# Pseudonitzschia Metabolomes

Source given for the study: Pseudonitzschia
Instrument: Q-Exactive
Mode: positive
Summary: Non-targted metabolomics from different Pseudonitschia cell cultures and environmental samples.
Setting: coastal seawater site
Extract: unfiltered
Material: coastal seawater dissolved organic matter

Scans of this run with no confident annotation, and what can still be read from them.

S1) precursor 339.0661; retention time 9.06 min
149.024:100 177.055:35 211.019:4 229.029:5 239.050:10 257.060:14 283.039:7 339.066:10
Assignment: Likely calcium adduct ion: CaC16H15N2O4+.

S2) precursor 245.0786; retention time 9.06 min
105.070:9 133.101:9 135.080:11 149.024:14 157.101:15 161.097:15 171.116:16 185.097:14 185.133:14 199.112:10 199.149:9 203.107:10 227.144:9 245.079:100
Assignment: Small ions: 133.101 C10H13+, 105.070 C8H9+. No confident formula. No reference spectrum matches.

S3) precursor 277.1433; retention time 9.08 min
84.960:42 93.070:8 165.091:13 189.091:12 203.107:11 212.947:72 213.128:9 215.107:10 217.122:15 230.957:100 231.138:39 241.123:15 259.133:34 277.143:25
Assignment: Small ions: 93.070 C7H9+. No confident formula. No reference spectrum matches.

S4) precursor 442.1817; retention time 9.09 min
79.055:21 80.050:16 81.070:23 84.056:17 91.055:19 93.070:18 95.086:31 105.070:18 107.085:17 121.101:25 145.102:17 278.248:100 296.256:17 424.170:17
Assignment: Small ions: 145.102 C11H13+, 121.101 C9H13+, 107.085 C8H11+, 105.070 C8H9+, 95.086 C7H11+, 93.070 C7H9+, 91.055 C7H7+, 81.070 C6H9+, 80.050 C5H6N+, 79.055 C6H7+. No confident formula. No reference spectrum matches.

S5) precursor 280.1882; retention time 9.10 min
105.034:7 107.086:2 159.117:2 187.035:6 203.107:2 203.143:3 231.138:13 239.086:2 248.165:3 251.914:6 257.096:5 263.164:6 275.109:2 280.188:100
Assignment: No confident formula. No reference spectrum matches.

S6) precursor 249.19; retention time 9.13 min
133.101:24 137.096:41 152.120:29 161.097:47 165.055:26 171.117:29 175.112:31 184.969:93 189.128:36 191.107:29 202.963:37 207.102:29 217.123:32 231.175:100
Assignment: No confident formula. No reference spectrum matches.

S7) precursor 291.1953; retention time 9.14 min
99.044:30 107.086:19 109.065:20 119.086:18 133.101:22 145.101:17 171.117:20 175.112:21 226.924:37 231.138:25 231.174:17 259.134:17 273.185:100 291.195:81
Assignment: Small ions: 171.117 C13H15+, 145.101 C11H13+, 133.101 C10H13+, 119.086 C9H11+, 107.086 C8H11+. No confident formula. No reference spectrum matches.

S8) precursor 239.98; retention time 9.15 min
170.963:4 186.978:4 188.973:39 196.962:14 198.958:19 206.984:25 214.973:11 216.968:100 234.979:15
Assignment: Likely inorganic or metal-containing ion.

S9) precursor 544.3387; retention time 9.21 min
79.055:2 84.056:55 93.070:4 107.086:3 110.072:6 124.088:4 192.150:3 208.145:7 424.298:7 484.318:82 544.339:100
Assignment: No confident formula. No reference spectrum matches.

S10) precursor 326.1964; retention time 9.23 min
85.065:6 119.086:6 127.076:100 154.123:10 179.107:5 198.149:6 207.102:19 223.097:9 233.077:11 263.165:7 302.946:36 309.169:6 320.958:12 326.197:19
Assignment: Small ions: 154.123 C9H16NO+, 119.086 C9H11+. No confident formula. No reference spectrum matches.

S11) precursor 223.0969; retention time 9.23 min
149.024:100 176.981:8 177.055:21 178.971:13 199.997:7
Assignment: No confident formula. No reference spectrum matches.

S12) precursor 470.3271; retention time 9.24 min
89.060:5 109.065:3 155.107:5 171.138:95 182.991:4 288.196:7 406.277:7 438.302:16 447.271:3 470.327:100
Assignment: Small ions: 89.060 C4H9O2+. No confident formula. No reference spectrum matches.

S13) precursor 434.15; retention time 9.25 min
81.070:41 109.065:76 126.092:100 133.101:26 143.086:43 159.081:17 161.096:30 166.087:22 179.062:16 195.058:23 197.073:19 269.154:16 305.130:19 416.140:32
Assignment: Small ions: 143.086 C11H11+, 133.101 C10H13+, 81.070 C6H9+. No confident formula. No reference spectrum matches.

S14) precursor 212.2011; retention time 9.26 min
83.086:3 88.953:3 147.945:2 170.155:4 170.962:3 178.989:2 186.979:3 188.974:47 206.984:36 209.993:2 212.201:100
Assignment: Small ions: 170.155 C10H20NO+, 83.086 C6H11+. No confident formula. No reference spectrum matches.

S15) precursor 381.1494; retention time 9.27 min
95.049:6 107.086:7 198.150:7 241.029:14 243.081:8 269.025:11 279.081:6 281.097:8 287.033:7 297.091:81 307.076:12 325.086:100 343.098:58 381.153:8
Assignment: Small ions: 107.086 C8H11+. No confident formula. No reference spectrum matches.

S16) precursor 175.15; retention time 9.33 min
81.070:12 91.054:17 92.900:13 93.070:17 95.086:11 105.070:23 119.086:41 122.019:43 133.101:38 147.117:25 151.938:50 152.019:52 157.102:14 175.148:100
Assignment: Small ions: 147.117 C11H15+, 133.101 C10H13+, 119.086 C9H11+, 105.070 C8H9+, 95.086 C7H11+, 93.070 C7H9+, 91.054 C7H7+, 81.070 C6H9+. No confident formula. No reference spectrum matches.

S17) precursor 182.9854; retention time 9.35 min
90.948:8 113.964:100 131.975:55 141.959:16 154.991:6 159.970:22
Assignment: Likely inorganic or metal-containing ion.

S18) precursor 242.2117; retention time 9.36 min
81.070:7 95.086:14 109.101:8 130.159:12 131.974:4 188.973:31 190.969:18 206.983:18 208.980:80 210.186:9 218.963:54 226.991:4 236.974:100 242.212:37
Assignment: Small ions: 130.159 C8H20N+, 109.101 C8H13+, 95.086 C7H11+, 81.070 C6H9+. No confident formula. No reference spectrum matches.

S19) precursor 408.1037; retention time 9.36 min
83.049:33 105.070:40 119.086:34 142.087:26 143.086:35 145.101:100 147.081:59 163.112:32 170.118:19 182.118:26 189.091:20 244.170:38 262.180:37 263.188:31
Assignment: Small ions: 170.118 C9H16NO2+, 145.101 C11H13+, 143.086 C11H11+, 142.087 C7H12NO2+, 119.086 C9H11+, 105.070 C8H9+. No confident formula. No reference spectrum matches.

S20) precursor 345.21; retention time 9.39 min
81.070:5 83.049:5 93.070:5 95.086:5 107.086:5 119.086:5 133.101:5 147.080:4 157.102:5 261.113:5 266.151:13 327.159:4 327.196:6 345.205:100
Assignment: Small ions: 157.102 C12H13+, 133.101 C10H13+, 119.086 C9H11+, 107.086 C8H11+, 95.086 C7H11+, 93.070 C7H9+, 81.070 C6H9+. No confident formula. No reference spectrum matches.

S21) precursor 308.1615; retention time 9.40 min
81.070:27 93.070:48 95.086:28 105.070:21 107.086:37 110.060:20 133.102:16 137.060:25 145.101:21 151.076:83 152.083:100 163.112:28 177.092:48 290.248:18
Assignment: Small ions: 145.101 C11H13+, 133.102 C10H13+, 110.060 C6H8NO+, 107.086 C8H11+, 105.070 C8H9+, 95.086 C7H11+, 93.070 C7H9+, 81.070 C6H9+. No confident formula. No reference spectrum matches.

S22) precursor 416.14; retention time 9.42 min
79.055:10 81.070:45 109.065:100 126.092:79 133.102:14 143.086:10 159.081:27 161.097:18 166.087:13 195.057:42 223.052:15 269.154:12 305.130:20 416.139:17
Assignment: Small ions: 143.086 C11H11+, 133.102 C10H13+, 81.070 C6H9+, 79.055 C6H7+. No confident formula. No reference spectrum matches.

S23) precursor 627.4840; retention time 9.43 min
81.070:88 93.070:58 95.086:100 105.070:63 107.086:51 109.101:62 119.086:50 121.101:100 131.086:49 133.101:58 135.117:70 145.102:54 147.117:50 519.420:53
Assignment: Small ions: 147.117 C11H15+, 145.102 C11H13+, 135.117 C10H15+, 133.101 C10H13+, 131.086 C10H11+, 121.101 C9H13+, 119.086 C9H11+, 109.101 C8H13+, 107.086 C8H11+, 105.070 C8H9+, 95.086 C7H11+, 93.070 C7H9+, 81.070 C6H9+. No confident formula. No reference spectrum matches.

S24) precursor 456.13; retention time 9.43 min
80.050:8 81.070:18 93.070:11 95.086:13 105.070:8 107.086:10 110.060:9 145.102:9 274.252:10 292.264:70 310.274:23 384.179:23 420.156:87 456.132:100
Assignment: Small ions: 145.102 C11H13+, 107.086 C8H11+, 105.070 C8H9+, 95.086 C7H11+, 93.070 C7H9+, 81.070 C6H9+, 80.050 C5H6N+. No confident formula. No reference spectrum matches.

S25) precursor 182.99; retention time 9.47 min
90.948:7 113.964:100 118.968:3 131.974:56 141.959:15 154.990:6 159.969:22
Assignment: Likely inorganic or metal-containing ion.

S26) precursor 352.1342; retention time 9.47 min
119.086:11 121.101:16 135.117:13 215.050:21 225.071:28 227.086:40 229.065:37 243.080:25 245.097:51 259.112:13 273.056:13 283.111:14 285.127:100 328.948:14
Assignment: Small ions: 135.117 C10H15+, 121.101 C9H13+, 119.086 C9H11+. No confident formula. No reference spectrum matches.

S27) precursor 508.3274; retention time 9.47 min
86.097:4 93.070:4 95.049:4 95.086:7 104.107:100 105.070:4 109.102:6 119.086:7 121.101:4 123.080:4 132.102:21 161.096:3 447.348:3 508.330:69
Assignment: Small ions: 119.086 C9H11+, 109.102 C8H13+, 104.107 C5H14NO+, 95.086 C7H11+. No confident formula. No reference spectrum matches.

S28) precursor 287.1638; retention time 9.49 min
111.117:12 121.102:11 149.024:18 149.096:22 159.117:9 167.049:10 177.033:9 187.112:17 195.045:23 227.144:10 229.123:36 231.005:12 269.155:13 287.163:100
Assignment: Small ions: 159.117 C12H15+, 121.102 C9H13+, 111.117 C8H15+. No confident formula. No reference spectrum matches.

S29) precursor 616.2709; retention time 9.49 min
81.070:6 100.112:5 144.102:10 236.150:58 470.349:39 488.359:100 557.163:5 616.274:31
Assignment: Small ions: 100.112 C6H14N+, 81.070 C6H9+. No confident formula. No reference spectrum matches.
